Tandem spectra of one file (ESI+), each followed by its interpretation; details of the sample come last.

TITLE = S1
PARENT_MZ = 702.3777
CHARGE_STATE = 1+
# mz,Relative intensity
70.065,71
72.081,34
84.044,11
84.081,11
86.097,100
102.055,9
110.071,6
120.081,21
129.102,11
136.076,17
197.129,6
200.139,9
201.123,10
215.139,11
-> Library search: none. No confident formula. By mass alone: 110.071 C5H8N3+, 102.055 C4H8NO2+, 86.097 C5H12N+, 84.081 C5H10N+, 84.044 C4H6NO+, 72.081 C4H10N+, 70.065 C4H8N+. Often a marker: 86.097 (leucine or isoleucine immonium), 70.065 (proline immonium); isomers are possible. Retention time: 2.8 min.

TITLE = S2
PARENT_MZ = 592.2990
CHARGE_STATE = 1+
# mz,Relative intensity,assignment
70.065,100,C4H8N+
72.081,37,C4H10N+
84.045,16,C4H6NO+
84.081,23,C5H10N+
86.097,94,C5H12N+
102.055,14,C4H8NO2+
110.071,86,C5H8N3+
120.081,25,
129.102,19,
136.076,20,C8H10NO+
157.134,15,C8H17N2O+
229.155,22,C11H21N2O3+
279.134,36,C14H19N2O4+
364.235,26,
-> Best ion formula, uncertain: C26H43N5NaO9+. Another ion of the same compound would help confirm this. Retention time: 2.2 min.

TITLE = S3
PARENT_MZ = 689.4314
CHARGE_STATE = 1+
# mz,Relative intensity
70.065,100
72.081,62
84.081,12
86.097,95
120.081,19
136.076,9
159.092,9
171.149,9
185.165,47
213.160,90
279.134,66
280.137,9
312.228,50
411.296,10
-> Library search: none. No confident formula. By mass alone: 159.092 C10H11N2+, 86.097 C5H12N+, 84.081 C5H10N+, 72.081 C4H10N+, 70.065 C4H8N+. Often a marker: 86.097 (leucine or isoleucine immonium), 70.065 (proline immonium); isomers are possible. Retention time: 2.8 min.

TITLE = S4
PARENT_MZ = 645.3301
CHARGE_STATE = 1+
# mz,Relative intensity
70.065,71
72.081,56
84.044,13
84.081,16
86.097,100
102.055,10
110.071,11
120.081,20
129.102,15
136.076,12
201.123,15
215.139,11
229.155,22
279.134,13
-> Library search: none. No confident formula. By mass alone: 136.076 C8H10NO+, 102.055 C4H8NO2+, 86.097 C5H12N+, 84.081 C5H10N+, 84.044 C4H6NO+, 72.081 C4H10N+, 70.065 C4H8N+. Often a marker: 86.097 (leucine or isoleucine immonium), 84.081 (lysine or pipecolate immonium), 70.065 (proline immonium); isomers are possible. Retention time: 2.6 min.

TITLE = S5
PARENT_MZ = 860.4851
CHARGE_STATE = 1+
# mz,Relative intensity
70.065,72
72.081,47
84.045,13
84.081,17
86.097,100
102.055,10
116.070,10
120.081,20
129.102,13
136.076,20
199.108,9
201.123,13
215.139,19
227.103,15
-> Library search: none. No confident formula. By mass alone: 136.076 C8H10NO+, 116.070 C5H10NO2+, 102.055 C4H8NO2+, 86.097 C5H12N+, 84.081 C5H10N+, 84.045 C4H6NO+, 72.081 C4H10N+, 70.065 C4H8N+. Often a marker: 136.076 (tyrosine immonium), 86.097 (leucine or isoleucine immonium), 84.081 (lysine or pipecolate immonium); isomers are possible. Retention time: 2.7 min.

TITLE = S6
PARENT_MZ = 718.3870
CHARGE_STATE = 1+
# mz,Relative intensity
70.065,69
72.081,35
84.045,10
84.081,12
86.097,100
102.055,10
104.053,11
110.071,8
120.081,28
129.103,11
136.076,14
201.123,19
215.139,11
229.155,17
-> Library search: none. No confident formula. By mass alone: 110.071 C5H8N3+, 102.055 C4H8NO2+, 86.097 C5H12N+, 84.081 C5H10N+, 84.045 C4H6NO+, 72.081 C4H10N+, 70.065 C4H8N+. Often a marker: 86.097 (leucine or isoleucine immonium), 70.065 (proline immonium); isomers are possible. Retention time: 2.8 min.

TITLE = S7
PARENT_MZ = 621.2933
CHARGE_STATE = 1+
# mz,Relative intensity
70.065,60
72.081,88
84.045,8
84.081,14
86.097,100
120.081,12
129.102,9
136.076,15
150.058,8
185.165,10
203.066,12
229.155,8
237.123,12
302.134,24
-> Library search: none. No confident formula. By mass alone: 86.097 C5H12N+, 84.081 C5H10N+, 84.045 C4H6NO+, 72.081 C4H10N+, 70.065 C4H8N+. Often a marker: 86.097 (leucine or isoleucine immonium), 70.065 (proline immonium); isomers are possible. Retention time: 2.3 min.

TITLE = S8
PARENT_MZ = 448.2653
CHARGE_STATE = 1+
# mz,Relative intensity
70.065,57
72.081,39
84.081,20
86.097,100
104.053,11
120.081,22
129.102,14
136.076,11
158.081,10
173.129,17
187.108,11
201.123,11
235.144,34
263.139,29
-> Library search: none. Formula candidates: C20H38N3O8+ (90% of fragment height). By mass alone: 86.097 C5H12N+, 84.081 C5H10N+, 72.081 C4H10N+, 70.065 C4H8N+. Often a marker: 86.097 (leucine or isoleucine immonium), 84.081 (lysine or pipecolate immonium), 70.065 (proline immonium); isomers are possible. Retention time: 2.4 min.

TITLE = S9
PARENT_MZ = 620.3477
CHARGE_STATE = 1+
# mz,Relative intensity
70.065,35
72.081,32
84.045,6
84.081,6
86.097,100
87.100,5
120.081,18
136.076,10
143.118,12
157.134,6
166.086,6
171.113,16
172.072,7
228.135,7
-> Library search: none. No confident formula. By mass alone: 157.134 C8H17N2O+, 86.097 C5H12N+, 84.081 C5H10N+, 84.045 C4H6NO+, 72.081 C4H10N+, 70.065 C4H8N+. Often a marker: 86.097 (leucine or isoleucine immonium), 70.065 (proline immonium); isomers are possible. Retention time: 2.5 min.

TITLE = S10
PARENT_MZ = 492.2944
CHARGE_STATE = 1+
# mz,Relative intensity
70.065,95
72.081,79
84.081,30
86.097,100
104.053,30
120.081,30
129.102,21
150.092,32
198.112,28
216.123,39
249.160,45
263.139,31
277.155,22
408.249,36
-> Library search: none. No confident formula. By mass alone: 150.092 C9H12NO+, 86.097 C5H12N+, 84.081 C5H10N+, 72.081 C4H10N+, 70.065 C4H8N+. Often a marker: 86.097 (leucine or isoleucine immonium), 84.081 (lysine or pipecolate immonium), 70.065 (proline immonium); isomers are possible. Retention time: 2.1 min.

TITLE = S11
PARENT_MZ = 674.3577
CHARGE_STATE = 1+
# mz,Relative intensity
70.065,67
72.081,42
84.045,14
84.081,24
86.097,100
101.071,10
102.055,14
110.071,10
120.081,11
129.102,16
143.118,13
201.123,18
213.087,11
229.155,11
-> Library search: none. No confident formula. By mass alone: 102.055 C4H8NO2+, 101.071 C4H9N2O+, 86.097 C5H12N+, 84.081 C5H10N+, 84.045 C4H6NO+, 72.081 C4H10N+, 70.065 C4H8N+. Often a marker: 86.097 (leucine or isoleucine immonium), 84.081 (lysine or pipecolate immonium), 70.065 (proline immonium); isomers are possible. Retention time: 2.4 min.

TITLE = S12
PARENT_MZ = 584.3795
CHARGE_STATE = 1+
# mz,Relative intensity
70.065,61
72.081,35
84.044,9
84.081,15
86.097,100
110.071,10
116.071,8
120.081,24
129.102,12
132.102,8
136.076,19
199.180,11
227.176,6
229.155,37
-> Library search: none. No confident formula. By mass alone: 132.102 C6H14NO2+, 116.071 C5H10NO2+, 86.097 C5H12N+, 84.081 C5H10N+, 84.044 C4H6NO+, 72.081 C4H10N+, 70.065 C4H8N+. Often a marker: 86.097 (leucine or isoleucine immonium), 70.065 (proline immonium); isomers are possible. Retention time: 2.7 min.

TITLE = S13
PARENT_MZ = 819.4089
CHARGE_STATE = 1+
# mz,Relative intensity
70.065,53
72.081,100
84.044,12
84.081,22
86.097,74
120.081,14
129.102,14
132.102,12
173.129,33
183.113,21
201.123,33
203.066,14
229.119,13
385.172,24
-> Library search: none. No confident formula. By mass alone: 86.097 C5H12N+, 84.081 C5H10N+, 84.044 C4H6NO+, 72.081 C4H10N+, 70.065 C4H8N+. Often a marker: 86.097 (leucine or isoleucine immonium), 84.081 (lysine or pipecolate immonium), 70.065 (proline immonium); isomers are possible. Retention time: 2.4 min.

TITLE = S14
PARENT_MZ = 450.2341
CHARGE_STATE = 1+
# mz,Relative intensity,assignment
70.065,34,C4H8N+
72.081,57,C4H10N+
84.045,8,C4H6NO+
84.081,16,C5H10N+
86.097,100,C5H12N+
102.055,7,C4H8NO2+
110.071,10,C5H8N3+
116.071,12,C5H10NO2+
120.081,38,
129.102,12,
136.076,25,C8H10NO+
143.118,11,C7H15N2O+
166.086,7,C9H12NO2+
187.072,8,C7H11N2O4+
-> Likely formula C21H31N5O6 ([M+H]+, ion C21H32N5O6+). Retention time: 2.2 min.

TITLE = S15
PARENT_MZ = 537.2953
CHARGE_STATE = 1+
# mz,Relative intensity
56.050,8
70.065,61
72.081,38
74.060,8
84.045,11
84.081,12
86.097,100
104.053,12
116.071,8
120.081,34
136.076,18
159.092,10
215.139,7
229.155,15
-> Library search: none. Formula candidates: C31H41N2O6+ (89% of fragment height). By mass alone: 159.092 C10H11N2+, 136.076 C8H10NO+, 116.071 C5H10NO2+, 86.097 C5H12N+, 84.081 C5H10N+, 84.045 C4H6NO+, 74.060 C3H8NO+, 72.081 C4H10N+, 70.065 C4H8N+, 56.050 C3H6N+. Often a marker: 136.076 (tyrosine immonium), 86.097 (leucine or isoleucine immonium), 70.065 (proline immonium); isomers are possible. Retention time: 2.7 min.

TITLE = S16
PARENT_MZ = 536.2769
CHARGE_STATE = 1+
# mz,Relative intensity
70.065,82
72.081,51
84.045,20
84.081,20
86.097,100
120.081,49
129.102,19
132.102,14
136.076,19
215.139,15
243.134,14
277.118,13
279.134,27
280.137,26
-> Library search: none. No confident formula. By mass alone: 136.076 C8H10NO+, 86.097 C5H12N+, 84.081 C5H10N+, 84.045 C4H6NO+, 72.081 C4H10N+, 70.065 C4H8N+. Often a marker: 136.076 (tyrosine immonium), 86.097 (leucine or isoleucine immonium), 84.081 (lysine or pipecolate immonium); isomers are possible. Retention time: 2.2 min.

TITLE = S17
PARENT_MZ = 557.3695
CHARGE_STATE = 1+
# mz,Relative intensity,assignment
70.065,67,C4H8N+
72.081,52,C4H10N+
84.081,10,C5H10N+
86.097,100,C5H12N+
120.081,32,
129.102,8,
132.102,8,C6H14NO2+
136.076,36,C8H10NO+
143.118,13,C7H15N2O+
171.113,9,C8H15N2O2+
199.180,12,C11H23N2O+
215.139,17,C10H19N2O3+
227.175,9,C12H23N2O2+
229.155,37,C11H21N2O3+
-> Best ion formula, uncertain: C31H54KN2O4+. Another ion of the same compound would help confirm this. Retention time: 2.7 min.

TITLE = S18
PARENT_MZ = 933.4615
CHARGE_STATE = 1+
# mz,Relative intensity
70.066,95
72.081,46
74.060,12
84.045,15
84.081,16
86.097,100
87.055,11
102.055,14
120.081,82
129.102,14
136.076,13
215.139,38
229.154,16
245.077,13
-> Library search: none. No confident formula. By mass alone: 136.076 C8H10NO+, 102.055 C4H8NO2+, 87.055 C3H7N2O+, 86.097 C5H12N+, 84.081 C5H10N+, 84.045 C4H6NO+, 74.060 C3H8NO+, 72.081 C4H10N+, 70.066 C4H8N+. Often a marker: 86.097 (leucine or isoleucine immonium), 84.081 (lysine or pipecolate immonium), 84.045 (glutamate or glutamine fragment); isomers are possible. Retention time: 2.9 min.

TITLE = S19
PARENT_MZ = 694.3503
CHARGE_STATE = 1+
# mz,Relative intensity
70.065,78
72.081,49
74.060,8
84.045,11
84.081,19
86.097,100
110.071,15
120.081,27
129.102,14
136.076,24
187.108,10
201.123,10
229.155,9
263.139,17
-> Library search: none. No confident formula. By mass alone: 86.097 C5H12N+, 84.081 C5H10N+, 84.045 C4H6NO+, 74.060 C3H8NO+, 72.081 C4H10N+, 70.065 C4H8N+. Often a marker: 86.097 (leucine or isoleucine immonium), 84.081 (lysine or pipecolate immonium), 70.065 (proline immonium); isomers are possible. Retention time: 2.6 min.

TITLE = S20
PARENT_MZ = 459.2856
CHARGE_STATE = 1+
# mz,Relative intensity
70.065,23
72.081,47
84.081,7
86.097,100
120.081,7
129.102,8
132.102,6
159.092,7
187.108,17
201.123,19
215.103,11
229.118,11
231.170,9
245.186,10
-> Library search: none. Formula candidates: C26H39N2O5+ (91% of fragment height). By mass alone: 159.092 C10H11N2+, 86.097 C5H12N+, 84.081 C5H10N+, 72.081 C4H10N+, 70.065 C4H8N+. Often a marker: 86.097 (leucine or isoleucine immonium), 70.065 (proline immonium); isomers are possible. Retention time: 2.6 min.

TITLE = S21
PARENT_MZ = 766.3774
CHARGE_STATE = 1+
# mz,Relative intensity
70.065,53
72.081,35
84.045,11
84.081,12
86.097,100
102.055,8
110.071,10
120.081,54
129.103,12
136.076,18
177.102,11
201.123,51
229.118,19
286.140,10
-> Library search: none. No confident formula. By mass alone: 136.076 C8H10NO+, 102.055 C4H8NO2+, 86.097 C5H12N+, 84.081 C5H10N+, 84.045 C4H6NO+, 72.081 C4H10N+, 70.065 C4H8N+. Often a marker: 136.076 (tyrosine immonium), 86.097 (leucine or isoleucine immonium), 70.065 (proline immonium); isomers are possible. Retention time: 2.8 min.

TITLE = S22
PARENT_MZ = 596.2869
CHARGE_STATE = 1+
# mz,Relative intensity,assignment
70.065,67,C4H8N+
72.081,54,C4H10N+
84.045,16,C4H6NO+
84.081,26,C5H10N+
86.097,100,C5H12N+
102.055,11,C4H8NO2+
104.053,15,
110.071,22,C5H8N3+
120.081,33,
129.102,19,
136.076,21,C8H10NO+
143.118,12,C7H15N2O+
230.077,31,C8H12N3O5+
354.200,17,
-> Best ion formula, uncertain: C25H43N5NaO10+. Another ion of the same compound would help confirm this. Retention time: 2.3 min.

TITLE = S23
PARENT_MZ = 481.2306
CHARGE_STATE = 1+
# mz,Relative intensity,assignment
70.065,64,C4H8N+
72.081,77,C4H10N+
84.045,17,C4H6NO+
84.081,23,C5H10N+
86.097,100,C5H12N+
102.055,15,C4H8NO2+
110.071,16,C5H8N3+
120.081,36,
129.102,20,
136.076,48,C8H10NO+
159.113,33,C7H15N2O2+
166.086,14,C9H12NO2+
187.108,20,C8H15N2O3+
277.118,17,C14H17N2O4+
-> Likely formula C22H32N4O8 ([M+H]+, ion C22H33N4O8+). Class: Polypeptides. Retention time: 2.3 min.

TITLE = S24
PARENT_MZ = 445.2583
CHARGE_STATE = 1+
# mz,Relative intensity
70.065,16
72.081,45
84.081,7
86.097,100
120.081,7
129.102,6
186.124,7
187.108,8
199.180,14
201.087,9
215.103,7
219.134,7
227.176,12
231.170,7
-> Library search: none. No confident formula. By mass alone: 86.097 C5H12N+, 84.081 C5H10N+, 72.081 C4H10N+, 70.065 C4H8N+. Often a marker: 86.097 (leucine or isoleucine immonium), 70.065 (proline immonium); isomers are possible. Retention time: 2.3 min.

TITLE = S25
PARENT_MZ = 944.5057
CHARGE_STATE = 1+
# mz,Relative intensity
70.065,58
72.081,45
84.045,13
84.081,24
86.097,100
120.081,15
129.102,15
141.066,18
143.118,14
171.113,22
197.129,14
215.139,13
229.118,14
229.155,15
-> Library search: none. No confident formula. By mass alone: 143.118 C7H15N2O+, 141.066 C6H9N2O2+, 86.097 C5H12N+, 84.081 C5H10N+, 84.045 C4H6NO+, 72.081 C4H10N+, 70.065 C4H8N+. Often a marker: 86.097 (leucine or isoleucine immonium), 84.081 (lysine or pipecolate immonium), 70.065 (proline immonium); isomers are possible. Retention time: 2.5 min.

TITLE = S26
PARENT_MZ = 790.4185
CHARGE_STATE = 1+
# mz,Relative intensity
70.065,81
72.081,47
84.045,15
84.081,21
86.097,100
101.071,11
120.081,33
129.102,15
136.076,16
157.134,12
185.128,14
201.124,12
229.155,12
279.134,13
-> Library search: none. No confident formula. By mass alone: 157.134 C8H17N2O+, 101.071 C4H9N2O+, 86.097 C5H12N+, 84.081 C5H10N+, 84.045 C4H6NO+, 72.081 C4H10N+, 70.065 C4H8N+. Often a marker: 86.097 (leucine or isoleucine immonium), 84.081 (lysine or pipecolate immonium), 84.045 (glutamate or glutamine fragment); isomers are possible. Retention time: 2.6 min.

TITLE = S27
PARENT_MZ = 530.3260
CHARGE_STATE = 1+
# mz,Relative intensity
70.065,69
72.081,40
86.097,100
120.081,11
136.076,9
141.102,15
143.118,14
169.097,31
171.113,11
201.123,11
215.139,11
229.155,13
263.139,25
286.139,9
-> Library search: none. No confident formula. By mass alone: 86.097 C5H12N+, 72.081 C4H10N+, 70.065 C4H8N+. Often a marker: 86.097 (leucine or isoleucine immonium), 70.065 (proline immonium); isomers are possible. Retention time: 2.6 min.

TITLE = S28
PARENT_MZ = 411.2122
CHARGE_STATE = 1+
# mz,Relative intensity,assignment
70.065,25,C4H8N+
72.081,27,C4H10N+
84.081,20,C5H10N+
86.097,74,C5H12N+
96.044,16,C5H6NO+
120.081,48,
136.076,39,C8H10NO+
164.107,37,C10H14NO+
198.091,25,C13H12NO+
200.128,29,C10H18NO3+
234.111,15,
251.103,33,C12H15N2O4+
357.181,100,C20H25N2O4+ loss of 3 H2O
358.185,25,
-> Likely formula C20H30N2O7 ([M+H]+, ion C20H31N2O7+). Class: Carboxylic acids and derivatives. Retention time: 2.1 min.

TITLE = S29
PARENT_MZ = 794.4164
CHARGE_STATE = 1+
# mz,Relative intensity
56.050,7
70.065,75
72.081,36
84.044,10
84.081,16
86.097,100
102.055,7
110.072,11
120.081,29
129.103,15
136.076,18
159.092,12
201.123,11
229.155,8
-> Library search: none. No confident formula. By mass alone: 159.092 C10H11N2+, 136.076 C8H10NO+, 102.055 C4H8NO2+, 86.097 C5H12N+, 84.081 C5H10N+, 84.044 C4H6NO+, 72.081 C4H10N+, 70.065 C4H8N+, 56.050 C3H6N+. Often a marker: 136.076 (tyrosine immonium), 86.097 (leucine or isoleucine immonium), 84.081 (lysine or pipecolate immonium); isomers are possible. Retention time: 2.9 min.

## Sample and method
Organism or sample type: Mus musculus
Acquired on: Q Exactive
Sample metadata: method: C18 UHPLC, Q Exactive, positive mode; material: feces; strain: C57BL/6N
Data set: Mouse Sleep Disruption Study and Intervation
